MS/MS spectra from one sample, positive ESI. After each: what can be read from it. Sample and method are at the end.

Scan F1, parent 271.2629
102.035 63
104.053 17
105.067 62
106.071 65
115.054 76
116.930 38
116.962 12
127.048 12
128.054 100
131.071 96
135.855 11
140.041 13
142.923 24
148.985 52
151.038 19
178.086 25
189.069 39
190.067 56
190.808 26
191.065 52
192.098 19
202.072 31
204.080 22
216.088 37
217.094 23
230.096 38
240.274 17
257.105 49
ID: No annotation. RT 23.1 min.

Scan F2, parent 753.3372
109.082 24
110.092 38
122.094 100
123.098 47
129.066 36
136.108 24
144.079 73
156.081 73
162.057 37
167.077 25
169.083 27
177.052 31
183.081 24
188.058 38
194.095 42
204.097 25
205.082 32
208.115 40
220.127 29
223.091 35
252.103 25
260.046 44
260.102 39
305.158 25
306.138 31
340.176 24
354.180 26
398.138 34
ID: No annotation. RT 23.2 min.

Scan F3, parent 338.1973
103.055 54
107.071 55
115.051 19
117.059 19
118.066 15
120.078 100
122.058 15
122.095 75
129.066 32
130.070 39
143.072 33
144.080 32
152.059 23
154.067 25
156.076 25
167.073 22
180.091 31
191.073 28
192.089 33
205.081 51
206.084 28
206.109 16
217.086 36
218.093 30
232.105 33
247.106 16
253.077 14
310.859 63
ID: By mass alone: 144.080 C10H10N+, 129.066 C5H9N2O2+. RT 23.3 min.

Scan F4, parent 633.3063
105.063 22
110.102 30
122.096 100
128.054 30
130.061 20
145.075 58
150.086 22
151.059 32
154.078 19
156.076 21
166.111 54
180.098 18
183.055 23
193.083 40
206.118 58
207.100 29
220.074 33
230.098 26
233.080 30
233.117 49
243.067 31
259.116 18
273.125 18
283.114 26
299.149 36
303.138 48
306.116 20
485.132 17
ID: By mass alone: 156.076 C6H10N3O2+, 151.059 C5H11O5+, 145.075 C9H9N2+, 122.096 C8H12N+. RT 23.2 min.

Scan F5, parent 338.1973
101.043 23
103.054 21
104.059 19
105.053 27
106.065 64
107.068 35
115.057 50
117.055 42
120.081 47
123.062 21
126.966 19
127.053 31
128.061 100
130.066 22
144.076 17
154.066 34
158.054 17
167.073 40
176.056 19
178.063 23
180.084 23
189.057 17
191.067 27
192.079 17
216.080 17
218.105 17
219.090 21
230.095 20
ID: By mass alone: 106.065 C7H8N+, 103.054 C8H7+. RT 23.3 min.

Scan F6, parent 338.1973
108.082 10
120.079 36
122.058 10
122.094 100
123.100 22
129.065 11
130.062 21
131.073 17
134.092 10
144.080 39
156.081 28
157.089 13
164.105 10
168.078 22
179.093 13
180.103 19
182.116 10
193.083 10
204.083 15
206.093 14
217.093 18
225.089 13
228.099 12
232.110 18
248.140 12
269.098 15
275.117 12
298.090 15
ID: By mass alone: 144.080 C10H10N+, 129.065 C5H9N2O2+. RT 23.1 min.

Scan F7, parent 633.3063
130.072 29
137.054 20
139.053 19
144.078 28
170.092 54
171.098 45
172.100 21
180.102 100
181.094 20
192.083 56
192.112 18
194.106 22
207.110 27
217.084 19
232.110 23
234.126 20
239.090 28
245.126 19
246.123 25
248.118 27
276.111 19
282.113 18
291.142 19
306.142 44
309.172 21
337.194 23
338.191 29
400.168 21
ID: By mass alone: 170.092 C7H12N3O2+. RT 23.3 min.

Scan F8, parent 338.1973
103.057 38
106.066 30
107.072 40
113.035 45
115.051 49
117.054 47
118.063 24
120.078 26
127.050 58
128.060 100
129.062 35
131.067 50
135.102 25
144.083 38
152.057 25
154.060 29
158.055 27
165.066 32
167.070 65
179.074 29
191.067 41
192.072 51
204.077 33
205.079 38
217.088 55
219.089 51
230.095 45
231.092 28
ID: By mass alone: 127.050 C5H7N2O2+, 117.054 C5H9O3+. RT 23.1 min.

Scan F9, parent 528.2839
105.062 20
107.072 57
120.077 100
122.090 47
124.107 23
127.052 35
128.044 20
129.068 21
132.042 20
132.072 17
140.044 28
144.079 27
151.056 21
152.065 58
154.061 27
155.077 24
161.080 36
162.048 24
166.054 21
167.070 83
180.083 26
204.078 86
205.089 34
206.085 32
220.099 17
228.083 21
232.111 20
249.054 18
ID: By mass alone: 167.070 C9H11O3+, 161.080 C7H13O4+, 154.061 C6H8N3O2+. RT 23.1 min.

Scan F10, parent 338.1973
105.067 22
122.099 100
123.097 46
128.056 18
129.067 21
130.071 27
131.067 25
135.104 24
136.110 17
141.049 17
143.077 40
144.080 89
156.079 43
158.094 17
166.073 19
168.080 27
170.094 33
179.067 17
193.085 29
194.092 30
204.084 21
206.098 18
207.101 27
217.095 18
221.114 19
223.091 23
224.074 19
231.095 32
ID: By mass alone: 144.080 C10H10N+. RT 23.2 min.

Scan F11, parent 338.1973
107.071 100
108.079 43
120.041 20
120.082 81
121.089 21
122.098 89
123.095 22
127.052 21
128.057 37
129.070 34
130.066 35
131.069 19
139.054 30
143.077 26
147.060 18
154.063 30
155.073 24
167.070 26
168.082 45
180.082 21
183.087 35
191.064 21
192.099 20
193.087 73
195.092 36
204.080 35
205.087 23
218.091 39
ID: By mass alone: 167.070 C9H11O3+. RT 23.2 min.

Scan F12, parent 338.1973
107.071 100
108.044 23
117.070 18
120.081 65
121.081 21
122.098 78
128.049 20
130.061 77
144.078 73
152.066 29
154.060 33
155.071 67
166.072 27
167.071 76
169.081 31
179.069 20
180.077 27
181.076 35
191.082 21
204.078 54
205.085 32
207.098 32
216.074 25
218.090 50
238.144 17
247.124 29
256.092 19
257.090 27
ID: By mass alone: 166.072 C6H8N5O+, 128.049 C9H6N+, 120.081 C8H10N+, 117.070 C9H9+, 108.044 C6H6NO+. Commonly read as 120.081 (phenylalanine immonium), though other structures fit. RT 23.1 min.

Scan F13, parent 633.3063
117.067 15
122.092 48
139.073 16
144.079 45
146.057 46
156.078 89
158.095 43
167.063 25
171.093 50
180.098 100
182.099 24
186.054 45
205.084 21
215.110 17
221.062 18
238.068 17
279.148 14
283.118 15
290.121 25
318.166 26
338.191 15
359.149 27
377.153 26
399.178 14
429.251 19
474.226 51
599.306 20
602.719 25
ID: Unknown. RT 23.2 min.

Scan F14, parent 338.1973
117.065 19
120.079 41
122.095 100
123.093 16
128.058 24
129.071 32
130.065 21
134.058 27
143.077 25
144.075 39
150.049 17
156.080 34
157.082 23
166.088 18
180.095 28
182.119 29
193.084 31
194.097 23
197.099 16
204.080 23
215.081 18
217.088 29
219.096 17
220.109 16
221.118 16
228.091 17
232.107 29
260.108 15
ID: By mass alone: 130.065 C9H8N+. Commonly read as 130.065 (indole methylene), though other structures fit. RT 23.4 min.

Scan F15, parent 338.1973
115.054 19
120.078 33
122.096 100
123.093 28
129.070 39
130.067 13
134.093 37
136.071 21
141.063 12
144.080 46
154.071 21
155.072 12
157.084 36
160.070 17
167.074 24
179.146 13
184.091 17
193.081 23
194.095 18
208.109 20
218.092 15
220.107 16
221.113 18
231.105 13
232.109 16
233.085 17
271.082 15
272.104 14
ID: By mass alone: 144.080 C10H10N+, 122.096 C8H12N+, 115.054 C9H7+. RT 23.3 min.

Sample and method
Species: Mostuea brunonis
Acquired on: Agilent 6530 QTOF
Preparation in this study: Stem alkaloid extract analysed on an Agilent 6530 QTOF.
Extract: alkaloid extract
Method: Agilent 6530 QTOF
Material: stem
Title: Mostuea brunonis stem alkaloid extract
MassIVE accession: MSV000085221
